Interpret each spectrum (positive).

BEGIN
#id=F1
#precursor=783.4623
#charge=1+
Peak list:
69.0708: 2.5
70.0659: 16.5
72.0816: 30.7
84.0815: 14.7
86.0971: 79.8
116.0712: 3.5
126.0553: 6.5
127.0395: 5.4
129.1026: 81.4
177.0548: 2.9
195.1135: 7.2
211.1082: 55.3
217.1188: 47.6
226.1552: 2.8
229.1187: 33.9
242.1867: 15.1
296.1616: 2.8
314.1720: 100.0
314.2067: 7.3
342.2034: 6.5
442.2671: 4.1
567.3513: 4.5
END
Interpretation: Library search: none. Formula: undetermined. Low-mass fragments fit 86.0971 C5H12N+, 84.0815 C5H10N+, 72.0816 C4H10N+, 70.0659 C4H8N+. Retention 548 s.

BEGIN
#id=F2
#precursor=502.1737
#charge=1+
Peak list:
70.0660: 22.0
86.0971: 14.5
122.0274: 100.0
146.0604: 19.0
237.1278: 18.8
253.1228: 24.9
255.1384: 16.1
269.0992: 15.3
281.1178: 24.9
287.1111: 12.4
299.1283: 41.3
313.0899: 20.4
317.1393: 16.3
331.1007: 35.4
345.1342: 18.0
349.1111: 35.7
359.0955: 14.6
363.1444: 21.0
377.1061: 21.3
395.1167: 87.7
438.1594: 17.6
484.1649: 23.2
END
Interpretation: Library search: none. Formula: undetermined. Precursor loses H2O to 484.1649, CH2O2 + H2O to 438.1594. Low-mass fragments fit 86.0971 C5H12N+, 70.0660 C4H8N+. Retention 542 s.

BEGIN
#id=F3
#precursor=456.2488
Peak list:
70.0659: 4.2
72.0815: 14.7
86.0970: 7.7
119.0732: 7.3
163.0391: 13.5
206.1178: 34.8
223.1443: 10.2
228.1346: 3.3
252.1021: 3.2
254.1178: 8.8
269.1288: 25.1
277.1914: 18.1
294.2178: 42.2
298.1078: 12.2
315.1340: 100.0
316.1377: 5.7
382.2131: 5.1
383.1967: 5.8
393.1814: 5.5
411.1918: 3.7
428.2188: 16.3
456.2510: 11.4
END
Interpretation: Tentative composition C25H34N3O5+. Retention 542 s.
Annotated peaks: 70.0659 C4H8N+; 72.0815 C4H10N+; 86.0970 C5H12N+; 163.0391 C9H7O3+; 206.1178 C12H16NO2+; 223.1443 C12H19N2O2+; 254.1178 C16H16NO2+; 269.1288 C16H17N2O2+; 277.1914 C16H25N2O2+; 294.2178 C16H28N3O2+; 298.1078 C17H16NO4+; 315.1340 C17H19N2O4+; 382.2131 C22H28N3O3+; 383.1967 C22H27N2O4+; 393.1814 C23H25N2O4+; 428.2188 C23H30N3O5+; 456.2510 precursor
Possible structures for C25H33N3O5 [M+H]+ (probability): NCCCCN(CCCNC(=O)CCc1ccc(O)cc1)C(=O)C=Cc1ccc(O)c(O)c1 (in silico): 8%; O=C(C=Cc1ccc(O)c(O)c1)NCCCCNCCCNC(=O)CCc1ccc(O)cc1 (in silico): 3%; other: 89%

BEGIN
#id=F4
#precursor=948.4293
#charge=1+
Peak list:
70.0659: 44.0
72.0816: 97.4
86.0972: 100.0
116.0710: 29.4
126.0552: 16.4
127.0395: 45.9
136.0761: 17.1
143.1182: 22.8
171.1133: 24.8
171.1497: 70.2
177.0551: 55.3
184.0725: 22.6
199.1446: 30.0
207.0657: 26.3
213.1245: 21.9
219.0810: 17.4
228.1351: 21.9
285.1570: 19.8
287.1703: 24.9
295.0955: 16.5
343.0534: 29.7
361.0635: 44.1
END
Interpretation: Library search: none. Formula: undetermined. Low-mass fragments fit 116.0710 C5H10NO2+, 86.0972 C5H12N+, 72.0816 C4H10N+, 70.0659 C4H8N+. Retention 550 s.

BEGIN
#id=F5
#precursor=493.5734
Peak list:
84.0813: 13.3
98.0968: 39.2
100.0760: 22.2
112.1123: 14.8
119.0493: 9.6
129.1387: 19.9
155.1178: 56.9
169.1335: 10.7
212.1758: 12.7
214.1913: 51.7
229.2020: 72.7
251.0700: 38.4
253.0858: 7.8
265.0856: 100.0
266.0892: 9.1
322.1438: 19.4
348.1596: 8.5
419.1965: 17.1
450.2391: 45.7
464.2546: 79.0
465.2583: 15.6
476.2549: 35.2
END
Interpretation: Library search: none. Formula: undetermined. Low-mass fragments fit 129.1387 C7H17N2+, 112.1123 C7H14N+, 98.0968 C6H12N+, 84.0813 C5H10N+. Retention 543 s.

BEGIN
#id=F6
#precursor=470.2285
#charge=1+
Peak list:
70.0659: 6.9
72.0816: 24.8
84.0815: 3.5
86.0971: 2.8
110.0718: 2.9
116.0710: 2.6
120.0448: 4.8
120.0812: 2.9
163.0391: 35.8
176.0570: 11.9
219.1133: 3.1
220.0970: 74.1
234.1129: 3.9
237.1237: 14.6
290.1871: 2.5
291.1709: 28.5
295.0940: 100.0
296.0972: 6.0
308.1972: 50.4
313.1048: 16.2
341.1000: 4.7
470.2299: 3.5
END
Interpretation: Tentatively NCCCCN(CCCNC(=O)C=Cc1ccc(O)c(O)c1)C(=O)C=Cc1ccc(O)c(O)c1 or a related isomer (C25H31N3O6, [M+H]+). Retention 539 s.
Annotated peaks: 70.0659 C4H8N+; 72.0816 C4H10N+; 120.0448 C7H6NO+; 163.0391 C9H7O3+; 176.0570 C6H10NO5+; 220.0970 C12H14NO3+; 237.1237 C12H17N2O3+; 291.1709 C16H23N2O3+; 295.0940 C13H15N2O6+; 308.1972 C16H26N3O3+; 470.2299 precursor
Possible structures for C25H31N3O6 [M+H]+ (probability): NCCCCN(CCCNC(=O)C=Cc1ccc(O)c(O)c1)C(=O)C=Cc1ccc(O)c(O)c1: 11%; NCCCCNCCCN(C(=O)C=Cc1ccc(O)c(O)c1)C(=O)C=Cc1ccc(O)c(O)c1: 4%; NCCCN(CCCCNC(=O)C=Cc1ccc(O)c(O)c1)C(=O)C=Cc1ccc(O)c(O)c1: 3%; other: 82%

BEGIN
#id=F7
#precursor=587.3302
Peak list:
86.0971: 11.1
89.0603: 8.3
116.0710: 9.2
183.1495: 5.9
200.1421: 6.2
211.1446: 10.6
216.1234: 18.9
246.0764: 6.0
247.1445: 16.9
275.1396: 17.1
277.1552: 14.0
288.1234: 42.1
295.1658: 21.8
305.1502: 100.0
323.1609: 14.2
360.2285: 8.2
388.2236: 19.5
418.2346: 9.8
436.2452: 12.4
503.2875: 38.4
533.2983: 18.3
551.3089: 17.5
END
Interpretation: Tentative composition C27H47N4O10+. This ion alone may not settle the call. Retention 544 s.
Annotated peaks: 86.0971 C5H12N+; 89.0603 C4H9O2+; 116.0710 C5H10NO2+; 183.1495 C10H19N2O+; 211.1446 C11H19N2O2+; 216.1234 C10H18NO4+; 246.0764 C13H12NO4+; 247.1445 C14H19N2O2+; 275.1396 C15H19N2O3+; 277.1552 C15H21N2O3+; 288.1234 C16H18NO4+; 295.1658 C15H23N2O4+; 305.1502 C16H21N2O4+; 323.1609 C16H23N2O5+; 360.2285 C20H30N3O3+; 388.2236 C18H32N2O7+•; 436.2452 C22H34N3O6+; 533.2983 C27H41N4O7+; 551.3089 C27H43N4O8+

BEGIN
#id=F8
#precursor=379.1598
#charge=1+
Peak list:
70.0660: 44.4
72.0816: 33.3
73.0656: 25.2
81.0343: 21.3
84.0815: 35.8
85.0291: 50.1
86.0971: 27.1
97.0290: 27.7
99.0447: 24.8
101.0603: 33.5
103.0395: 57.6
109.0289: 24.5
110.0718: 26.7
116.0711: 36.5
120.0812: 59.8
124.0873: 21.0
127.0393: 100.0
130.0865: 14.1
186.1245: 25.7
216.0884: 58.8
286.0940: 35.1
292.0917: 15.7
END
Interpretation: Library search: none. Formula: undetermined. Low-mass fragments fit 124.0873 C6H10N3+, 120.0812 C8H10N+, 116.0711 C5H10NO2+, 103.0395 C4H7O3+, 101.0603 C5H9O2+, 99.0447 C5H7O2+, 97.0290 C5H5O2+, 86.0971 C5H12N+, 85.0291 C4H5O2+, 84.0815 C5H10N+, 81.0343 C5H5O+, 73.0656 C4H9O+, 72.0816 C4H10N+, 70.0660 C4H8N+. Retention 540 s.

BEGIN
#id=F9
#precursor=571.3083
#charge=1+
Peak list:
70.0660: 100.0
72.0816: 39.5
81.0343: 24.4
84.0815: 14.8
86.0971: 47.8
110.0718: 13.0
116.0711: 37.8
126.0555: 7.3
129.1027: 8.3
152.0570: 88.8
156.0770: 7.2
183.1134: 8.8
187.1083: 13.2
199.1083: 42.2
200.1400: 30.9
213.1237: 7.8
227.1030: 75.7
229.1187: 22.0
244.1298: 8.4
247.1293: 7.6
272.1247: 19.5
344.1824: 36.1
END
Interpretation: Likely formula C25H42N6O9 ([M+H]+, ion C25H43N6O9+). This scan alone may not settle the call. Retention 550 s.
Annotated peaks: 70.0660 C4H8N+; 72.0816 C4H10N+; 81.0343 C5H5O+; 84.0815 C5H10N+; 86.0971 C5H12N+; 110.0718 C5H8N3+; 116.0711 C5H10NO2+; 126.0555 C6H8NO2+; 129.1027 C6H13N2O+; 152.0570 C5H6N5O+; 156.0770 C6H10N3O2+; 183.1134 C9H15N2O2+; 187.1083 C8H15N2O3+; 199.1083 C9H15N2O3+; 200.1400 C9H18N3O2+; 213.1237 C10H17N2O3+; 227.1030 C10H15N2O4+; 229.1187 C10H17N2O4+; 244.1298 C10H18N3O4+; 247.1293 C10H19N2O5+; 272.1247 C11H18N3O5+; 344.1824 C15H26N3O6+

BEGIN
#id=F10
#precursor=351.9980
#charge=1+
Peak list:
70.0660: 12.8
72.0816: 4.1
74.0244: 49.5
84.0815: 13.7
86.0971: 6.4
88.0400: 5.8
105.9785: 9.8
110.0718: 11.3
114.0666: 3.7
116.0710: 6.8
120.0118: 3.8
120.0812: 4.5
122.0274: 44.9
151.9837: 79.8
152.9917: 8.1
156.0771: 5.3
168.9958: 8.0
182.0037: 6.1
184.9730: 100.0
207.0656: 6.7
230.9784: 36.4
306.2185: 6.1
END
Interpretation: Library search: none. Ranked ion formulas (unconfirmed): C14H11ClN3O2S2+ 0.29; C10H10NO11S+ 0.15. Low-mass fragments fit 116.0710 C5H10NO2+, 88.0400 C3H6NO2+, 86.0971 C5H12N+, 84.0815 C5H10N+, 74.0244 C2H4NO2+, 70.0660 C4H8N+. Retention 547 s.

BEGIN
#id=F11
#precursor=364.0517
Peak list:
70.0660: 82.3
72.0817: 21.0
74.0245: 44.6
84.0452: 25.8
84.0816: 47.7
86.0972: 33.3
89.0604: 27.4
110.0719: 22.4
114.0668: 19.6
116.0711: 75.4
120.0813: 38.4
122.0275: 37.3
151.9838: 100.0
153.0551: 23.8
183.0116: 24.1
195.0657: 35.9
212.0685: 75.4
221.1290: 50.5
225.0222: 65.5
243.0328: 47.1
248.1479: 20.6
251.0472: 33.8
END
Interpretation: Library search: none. Ranked ion formulas (unconfirmed): C13H18NO7S2+ 0.21. Low-mass fragments fit 120.0813 C8H10N+, 116.0711 C5H10NO2+, 89.0604 C4H9O2+, 86.0972 C5H12N+, 84.0816 C5H10N+, 84.0452 C4H6NO+, 74.0245 C2H4NO2+, 72.0817 C4H10N+, 70.0660 C4H8N+. Retention 544 s.

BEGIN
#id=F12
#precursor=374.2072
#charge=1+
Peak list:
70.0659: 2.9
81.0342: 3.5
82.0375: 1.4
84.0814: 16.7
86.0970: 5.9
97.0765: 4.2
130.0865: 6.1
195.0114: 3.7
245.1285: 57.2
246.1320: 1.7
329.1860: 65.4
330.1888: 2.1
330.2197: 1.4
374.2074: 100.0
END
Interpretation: Tentative composition C20H28N3O4+. Retention 539 s.
Annotated peaks: 70.0659 C4H8N+; 81.0342 C5H5O+; 84.0814 C5H10N+; 86.0970 C5H12N+; 97.0765 C5H9N2+; 130.0865 C6H12NO2+; 245.1285 C14H17N2O2+; 329.1860 C19H25N2O3+; 374.2074 precursor

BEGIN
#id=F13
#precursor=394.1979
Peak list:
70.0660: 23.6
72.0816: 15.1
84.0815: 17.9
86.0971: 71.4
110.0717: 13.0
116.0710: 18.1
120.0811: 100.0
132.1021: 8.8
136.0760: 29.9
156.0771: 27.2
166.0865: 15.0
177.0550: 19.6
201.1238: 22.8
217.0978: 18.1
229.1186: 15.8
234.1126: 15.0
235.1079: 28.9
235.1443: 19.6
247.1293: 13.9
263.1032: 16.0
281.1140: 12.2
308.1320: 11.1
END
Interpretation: Tentatively Leu-Asp-Phe, CC(C)CC(N)C(=O)NC(CC(=O)O)C(=O)NC(Cc1ccccc1)C(=O)O or a related isomer (C19H27N3O6, [M+H]+). Retention 551 s.
Annotated peaks: 70.0660 C4H8N+; 72.0816 C4H10N+; 84.0815 C5H10N+; 86.0971 C5H12N+; 110.0717 C5H8N3+; 116.0710 C5H10NO2+; 120.0811 C8H10N+; 132.1021 C6H14NO2+; 136.0760 C8H10NO+; 156.0771 C6H10N3O2+; 166.0865 C9H12NO2+; 177.0550 C10H9O3+; 201.1238 C9H17N2O3+; 217.0978 C12H13N2O2+; 229.1186 C10H17N2O4+; 234.1126 C13H16NO3+; 235.1079 C12H15N2O3+; 235.1443 C13H19N2O2+; 247.1293 C10H19N2O5+; 263.1032 C13H15N2O4+; 281.1140 C13H17N2O5+

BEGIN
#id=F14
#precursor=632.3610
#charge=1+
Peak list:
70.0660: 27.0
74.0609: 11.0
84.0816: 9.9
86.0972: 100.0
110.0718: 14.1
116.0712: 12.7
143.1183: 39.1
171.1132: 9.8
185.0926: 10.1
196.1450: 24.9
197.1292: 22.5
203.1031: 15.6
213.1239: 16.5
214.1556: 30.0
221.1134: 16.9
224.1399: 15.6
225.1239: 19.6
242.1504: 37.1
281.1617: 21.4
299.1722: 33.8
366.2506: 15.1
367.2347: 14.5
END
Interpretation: Tentative composition C27H50N7O10+. This ion alone may not settle the call. Retention 541 s.
Annotated peaks: 70.0660 C4H8N+; 74.0609 C3H8NO+; 84.0816 C5H10N+; 86.0972 C5H12N+; 110.0718 C5H8N3+; 116.0712 C5H10NO2+; 143.1183 C7H15N2O+; 171.1132 C8H15N2O2+; 185.0926 C8H13N2O3+; 196.1450 C10H18N3O+; 197.1292 C10H17N2O2+; 203.1031 C8H15N2O4+; 213.1239 C10H17N2O3+; 214.1556 C10H20N3O2+; 221.1134 C8H17N2O5+; 224.1399 C11H18N3O2+; 225.1239 C11H17N2O3+; 242.1504 C11H20N3O3+

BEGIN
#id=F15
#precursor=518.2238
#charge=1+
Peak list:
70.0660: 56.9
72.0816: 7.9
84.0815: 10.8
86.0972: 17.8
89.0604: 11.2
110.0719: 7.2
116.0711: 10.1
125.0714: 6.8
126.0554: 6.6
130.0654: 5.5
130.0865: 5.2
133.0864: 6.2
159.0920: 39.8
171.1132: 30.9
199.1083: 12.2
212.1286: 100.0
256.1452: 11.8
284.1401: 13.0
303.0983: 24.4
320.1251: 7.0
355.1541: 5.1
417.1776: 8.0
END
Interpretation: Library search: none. Formula: undetermined. Low-mass fragments fit 159.0920 C10H11N2+, 130.0654 C9H8N+, 116.0711 C5H10NO2+, 89.0604 C4H9O2+, 86.0972 C5H12N+, 84.0815 C5H10N+, 72.0816 C4H10N+, 70.0660 C4H8N+. Retention 545 s.

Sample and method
Source: Mus musculus
Acquired on: Q-Exactive
Study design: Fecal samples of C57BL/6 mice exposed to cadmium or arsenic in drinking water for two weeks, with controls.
Strain: C57BL/6
Method: nanoLC Q-Exactive positive DDA
Material: feces
Medium: drinking water
Time: 2 weeks exposure
Title: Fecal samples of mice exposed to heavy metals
